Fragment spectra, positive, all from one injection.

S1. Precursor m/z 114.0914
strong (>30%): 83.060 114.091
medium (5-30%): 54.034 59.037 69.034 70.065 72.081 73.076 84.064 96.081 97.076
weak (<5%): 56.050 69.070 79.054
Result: Ion formula C6H12NO+; adduct and structure open. Retention 618 s.

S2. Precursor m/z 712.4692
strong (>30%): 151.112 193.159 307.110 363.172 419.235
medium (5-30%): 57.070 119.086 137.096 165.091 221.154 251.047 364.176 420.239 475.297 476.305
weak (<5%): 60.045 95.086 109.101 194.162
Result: Low-mass fragments fit 165.091 C10H13O2+, 151.112 C10H15O+, 137.096 C9H13O+, 119.086 C9H11+, 57.070 C4H9+. Tentative formulas, best first: C42H67NO6P+, score 0.14. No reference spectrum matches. Retention 619 s.

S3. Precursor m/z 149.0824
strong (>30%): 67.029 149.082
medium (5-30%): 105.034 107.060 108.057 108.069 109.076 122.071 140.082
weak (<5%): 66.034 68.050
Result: C7H9N4+; most likely C7H8N4 as [M+H]+. No structure assigned. Retention 619 s.
Peaks: m/z 66.034 C4H4N+; m/z 67.029 C3H3N2+; m/z 68.050 C4H6N+; m/z 107.060 C6H7N2+; m/z 108.057 C5H6N3+; m/z 108.069 C6H8N2+•; m/z 109.076 C6H9N2+; m/z 122.071 C6H8N3+; m/z 149.082 C7H9N4+ precursor
Possible structures for C7H8N4 [M+H]+ (probability): 18% (4,6-Dimethylpyrimidin-2-yl)cyanamide, Cc1cc(C)nc(NC#N)n1; 10% (2,6-dimethylpyrimidin-4-yl)cyanamide, Cc1cc(NC#N)nc(C)n1; 6% 5,7-dimethyl-[1,2,4]triazolo[1,5-a]pyrimidine, Cc1cc(C)n2ncnc2n1; 66% not listed

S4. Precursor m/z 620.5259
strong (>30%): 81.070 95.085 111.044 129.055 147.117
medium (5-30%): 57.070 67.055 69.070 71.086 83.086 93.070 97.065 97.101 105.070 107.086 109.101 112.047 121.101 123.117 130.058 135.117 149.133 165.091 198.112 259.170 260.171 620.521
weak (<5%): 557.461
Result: Ion formula probably C38H70NO5+. This scan alone may not settle the call. Retention 619 s.
Peaks: m/z 57.070 C4H9+; m/z 67.055 C5H7+; m/z 69.070 C5H9+; m/z 71.086 C5H11+; m/z 81.070 C6H9+; m/z 83.086 C6H11+; m/z 93.070 C7H9+; m/z 95.085 C7H11+; m/z 97.065 C6H9O+; m/z 97.101 C7H13+; m/z 105.070 C8H9+; m/z 107.086 C8H11+; m/z 109.101 C8H13+; m/z 111.044 C6H7O2+; m/z 121.101 C9H13+; m/z 123.117 C9H15+; m/z 129.055 C6H9O3+; m/z 135.117 C10H15+; m/z 147.117 C11H15+; m/z 149.133 C11H17+; m/z 165.091 C10H13O2+; m/z 198.112 C10H16NO3+; m/z 259.170 C17H23O2+; m/z 620.521 C38H70NO5+ precursor

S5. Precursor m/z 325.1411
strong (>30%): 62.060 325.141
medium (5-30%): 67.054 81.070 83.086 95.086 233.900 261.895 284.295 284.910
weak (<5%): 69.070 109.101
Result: Ion formula C18H22NaO4+; adduct and structure open. Another ion of the same compound would help confirm this. Retention 619 s.

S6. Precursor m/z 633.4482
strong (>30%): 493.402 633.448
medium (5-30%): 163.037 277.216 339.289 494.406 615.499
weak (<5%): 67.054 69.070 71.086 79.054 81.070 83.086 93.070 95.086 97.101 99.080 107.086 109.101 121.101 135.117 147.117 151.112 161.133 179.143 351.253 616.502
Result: Ion formula probably C39H62NaO5+. This scan alone may not settle the call. Retention 620 s.
Peaks: m/z 67.054 C5H7+; m/z 69.070 C5H9+; m/z 71.086 C5H11+; m/z 79.054 C6H7+; m/z 81.070 C6H9+; m/z 83.086 C6H11+; m/z 93.070 C7H9+; m/z 95.086 C7H11+; m/z 97.101 C7H13+; m/z 99.080 C6H11O+; m/z 107.086 C8H11+; m/z 109.101 C8H13+; m/z 121.101 C9H13+; m/z 135.117 C10H15+; m/z 147.117 C11H15+; m/z 151.112 C10H15O+; m/z 161.133 C12H17+; m/z 163.037 C7H8NaO3+; m/z 179.143 C12H19O+; m/z 277.216 C18H29O2+; m/z 339.289 C21H39O3+; m/z 351.253 C21H35O4+; m/z 493.402 C32H54NaO2+; m/z 633.448 C39H62NaO5+ precursor

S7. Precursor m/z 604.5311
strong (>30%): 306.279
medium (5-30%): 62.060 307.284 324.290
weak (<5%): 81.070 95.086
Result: Ion formula probably C38H70NO4+. This scan alone may not settle the call. Retention 620 s.
Peaks: m/z 62.060 C2H8NO+; m/z 81.070 C6H9+; m/z 95.086 C7H11+; m/z 306.279 C20H36NO+; m/z 324.290 C20H38NO2+

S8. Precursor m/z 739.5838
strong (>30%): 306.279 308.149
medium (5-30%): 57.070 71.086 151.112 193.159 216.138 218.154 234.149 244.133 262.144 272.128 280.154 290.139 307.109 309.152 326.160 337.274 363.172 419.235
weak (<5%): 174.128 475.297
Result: Low-mass fragments fit 151.112 C10H15O+, 71.086 C5H11+, 57.070 C4H9+. No confident formula. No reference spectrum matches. Retention 620 s.

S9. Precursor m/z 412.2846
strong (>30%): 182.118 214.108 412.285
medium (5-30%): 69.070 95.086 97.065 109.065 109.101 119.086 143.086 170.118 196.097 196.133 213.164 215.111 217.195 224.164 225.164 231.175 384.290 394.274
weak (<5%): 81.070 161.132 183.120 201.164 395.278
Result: Ion formula C26H38NO3+; adduct and structure open. Class: Prenol lipids. Retention 621 s.
Peaks: m/z 69.070 C5H9+; m/z 81.070 C6H9+; m/z 95.086 C7H11+; m/z 97.065 C6H9O+; m/z 109.065 C7H9O+; m/z 109.101 C8H13+; m/z 119.086 C9H11+; m/z 143.086 C11H11+; m/z 161.132 C12H17+; m/z 170.118 C9H16NO2+; m/z 182.118 C10H16NO2+; m/z 196.097 C10H14NO3+; m/z 196.133 C11H18NO2+; m/z 201.164 C15H21+; m/z 213.164 C16H21+; m/z 217.195 C16H25+; m/z 224.164 C13H22NO2+; m/z 225.164 C17H21+; m/z 231.175 C16H23O+; m/z 384.290 C25H38NO2+; m/z 394.274 C26H36NO2+; m/z 412.285 C26H38NO3+ precursor

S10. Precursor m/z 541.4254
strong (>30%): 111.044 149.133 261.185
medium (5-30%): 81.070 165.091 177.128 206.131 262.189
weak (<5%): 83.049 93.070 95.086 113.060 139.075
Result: Ion formula probably C35H57O4+. Retention 621 s.
Peaks: m/z 81.070 C6H9+; m/z 83.049 C5H7O+; m/z 93.070 C7H9+; m/z 95.086 C7H11+; m/z 111.044 C6H7O2+; m/z 113.060 C6H9O2+; m/z 139.075 C8H11O2+; m/z 149.133 C11H17+; m/z 165.091 C10H13O2+; m/z 177.128 C12H17O+; m/z 261.185 C17H25O2+

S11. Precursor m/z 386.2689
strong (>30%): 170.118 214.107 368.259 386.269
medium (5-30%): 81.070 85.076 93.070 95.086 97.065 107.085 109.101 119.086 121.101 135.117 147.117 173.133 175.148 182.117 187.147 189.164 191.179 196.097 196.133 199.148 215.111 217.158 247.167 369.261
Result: C24H36NO3+; most likely C24H35NO3 as [M+H]+. No structure assigned. Retention 622 s.
Peaks: m/z 81.070 C6H9+; m/z 93.070 C7H9+; m/z 95.086 C7H11+; m/z 97.065 C6H9O+; m/z 107.085 C8H11+; m/z 109.101 C8H13+; m/z 119.086 C9H11+; m/z 121.101 C9H13+; m/z 135.117 C10H15+; m/z 147.117 C11H15+; m/z 170.118 C9H16NO2+; m/z 173.133 C13H17+; m/z 175.148 C13H19+; m/z 182.117 C10H16NO2+; m/z 187.147 C14H19+; m/z 189.164 C14H21+; m/z 191.179 C14H23+; m/z 196.097 C10H14NO3+; m/z 196.133 C11H18NO2+; m/z 199.148 C15H19+; m/z 217.158 C15H21O+; m/z 368.259 C24H34NO2+; m/z 386.269 C24H36NO3+ precursor

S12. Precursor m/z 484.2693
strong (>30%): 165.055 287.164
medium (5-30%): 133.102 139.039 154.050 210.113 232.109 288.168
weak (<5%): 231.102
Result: Tentative formulas, best first: C28H38NO6+, score 0.84. Assuming C28H38NO6+: fragments: 287.164 C18H23O3+, 231.102 C14H15O3+, 210.113 C11H16NO3+, 165.055 C9H9O3+, 154.050 C7H8NO3+, 139.039 C7H7O3+, 133.102 C10H13+. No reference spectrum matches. Retention 622 s.

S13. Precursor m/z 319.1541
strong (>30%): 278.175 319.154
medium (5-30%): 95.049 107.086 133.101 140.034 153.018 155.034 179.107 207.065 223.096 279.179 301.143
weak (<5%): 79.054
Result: C18H23O5+; most likely C18H22O5 as [M+H]+. No structure assigned. Retention 623 s.

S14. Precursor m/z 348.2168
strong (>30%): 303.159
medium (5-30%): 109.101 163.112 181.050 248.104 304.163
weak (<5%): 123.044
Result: Ion formula probably C20H30NO4+. Retention 624 s.
Peaks: m/z 109.101 C8H13+; m/z 123.044 C7H7O2+; m/z 163.112 C11H15O+; m/z 181.050 C9H9O4+; m/z 248.104 C14H16O4+•; m/z 303.159 C18H23O4+

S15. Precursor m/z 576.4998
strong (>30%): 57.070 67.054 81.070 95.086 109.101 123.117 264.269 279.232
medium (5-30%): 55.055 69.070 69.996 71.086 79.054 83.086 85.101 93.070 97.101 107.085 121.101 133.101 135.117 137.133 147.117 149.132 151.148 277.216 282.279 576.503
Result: Ion formula probably C36H66NO4+. Retention 625 s.
Peaks: m/z 55.055 C4H7+; m/z 57.070 C4H9+; m/z 67.054 C5H7+; m/z 69.070 C5H9+; m/z 71.086 C5H11+; m/z 79.054 C6H7+; m/z 81.070 C6H9+; m/z 83.086 C6H11+; m/z 85.101 C6H13+; m/z 93.070 C7H9+; m/z 95.086 C7H11+; m/z 97.101 C7H13+; m/z 107.085 C8H11+; m/z 109.101 C8H13+; m/z 121.101 C9H13+; m/z 123.117 C9H15+; m/z 133.101 C10H13+; m/z 135.117 C10H15+; m/z 137.133 C10H17+; m/z 147.117 C11H15+; m/z 149.132 C11H17+; m/z 151.148 C11H19+; m/z 264.269 C18H34N+; m/z 277.216 C18H29O2+; m/z 279.232 C18H31O2+; m/z 282.279 C18H36NO+; m/z 576.503 C36H66NO4+ precursor

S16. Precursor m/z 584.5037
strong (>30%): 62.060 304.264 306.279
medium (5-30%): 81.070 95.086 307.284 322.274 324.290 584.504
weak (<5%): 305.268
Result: C38H66NO3+; most likely C38H65NO3 as [M+H]+. No structure assigned. Retention 625 s.
Peaks: m/z 62.060 C2H8NO+; m/z 81.070 C6H9+; m/z 95.086 C7H11+; m/z 304.264 C20H34NO+; m/z 306.279 C20H36NO+; m/z 322.274 C20H36NO2+; m/z 324.290 C20H38NO2+; m/z 584.504 C38H66NO3+ precursor
Possible structures for C38H65NO3 [M+H]+ (probability): 10% CCC=CCC=CCC=CCCCCCCCC(=O)OCCNC(=O)CCCCCCCC=CCC=CCCCCC (in silico); 5% CCC=CCC=CCC=CCCCCCCCC(=O)N(CCO)C(=O)CCCCCCCC=CCC=CCCCCC (in silico); 85% not listed

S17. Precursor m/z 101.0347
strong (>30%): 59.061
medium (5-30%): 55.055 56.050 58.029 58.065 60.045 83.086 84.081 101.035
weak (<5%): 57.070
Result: C3H5N2O2+; most likely C3H4N2O2 as [M+H]+. No structure assigned. Much of the strong signal is not assigned to this ion. Retention 625 s.

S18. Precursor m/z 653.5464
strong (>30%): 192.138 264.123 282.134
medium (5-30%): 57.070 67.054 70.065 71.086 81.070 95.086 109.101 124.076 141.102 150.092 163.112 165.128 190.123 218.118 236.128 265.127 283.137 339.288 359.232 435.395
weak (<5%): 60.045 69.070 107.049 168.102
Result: Tentative formulas, best first: C38H73N2O6+, score 0.73. Assuming C38H73N2O6+: fragment formulas: 435.395 C27H51N2O2+, 282.134 C14H20NO5+, 264.123 C14H18NO4+, 236.128 C13H18NO3+, 218.118 C13H16NO2+, 192.138 C12H18NO+, 190.123 C12H16NO+, 168.102 C9H14NO2+, 165.128 C11H17O+, 163.112 C11H15O+, 150.092 C9H12NO+, 141.102 C7H13N2O+, 124.076 C7H10NO+, 109.101 C8H13+, 107.049 C7H7O+, 95.086 C7H11+, 81.070 C6H9+, 71.086 C5H11+, 70.065 C4H8N+, 69.070 C5H9+, 67.054 C5H7+, 60.045 C2H6NO+, 57.070 C4H9+. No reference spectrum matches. Retention 626 s.

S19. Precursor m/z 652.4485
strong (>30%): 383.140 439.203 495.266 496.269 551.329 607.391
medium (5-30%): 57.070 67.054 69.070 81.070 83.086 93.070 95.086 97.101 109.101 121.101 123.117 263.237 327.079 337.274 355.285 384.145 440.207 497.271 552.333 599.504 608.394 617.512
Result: Neutral losses: C2H7N to 607.391. Low-mass fragments fit 123.117 C9H15+, 121.101 C9H13+, 109.101 C8H13+, 97.101 C7H13+, 95.086 C7H11+, 93.070 C7H9+, 83.086 C6H11+, 81.070 C6H9+, 69.070 C5H9+, 67.054 C5H7+, 57.070 C4H9+. No confident formula. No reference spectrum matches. Retention 630 s.

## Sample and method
Sample origin: Alternaria
MS platform: Q Exactive
Extract: ethyl acetate
Time: 3 weeks
Material: fungal culture extract
Method: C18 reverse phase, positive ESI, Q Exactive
Project: Chemical and Genetic Fungal Diversity
Keywords: LCMS, ALTERNARIA
Repository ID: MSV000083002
